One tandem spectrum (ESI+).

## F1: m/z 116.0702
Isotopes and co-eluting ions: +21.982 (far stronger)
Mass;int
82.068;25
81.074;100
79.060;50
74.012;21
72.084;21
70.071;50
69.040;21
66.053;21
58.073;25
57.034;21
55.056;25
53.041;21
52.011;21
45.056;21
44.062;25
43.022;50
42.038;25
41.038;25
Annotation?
Best ion formula, uncertain: C5H10NO2+. Some main peaks are unassigned, so the spectrum may be mixed. It comes off at 3.8 min.

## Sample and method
Organism: Haliotis discus hannai
MS platform: ABI Sciex 5600 TripleTOF
Study design: Juvenile Pacific abalone were acclimated at 10 °C or 30 °C for 62 days, then exposed to acute 31 °C heat stress. Hepatopancreas metabolomes were compared before and after heat exposure to study metabolic adaptation to heat.
Run details: treatment: 31 °C acute heat for 3 hours; material: hepatopancreas; method: positive ion mode, HILIC; acclimation: 30 °C for 62 days; chromatography: HILIC; Acquity UPLC BEH Amide (100 x 2.1mm, 1.7µm)
Data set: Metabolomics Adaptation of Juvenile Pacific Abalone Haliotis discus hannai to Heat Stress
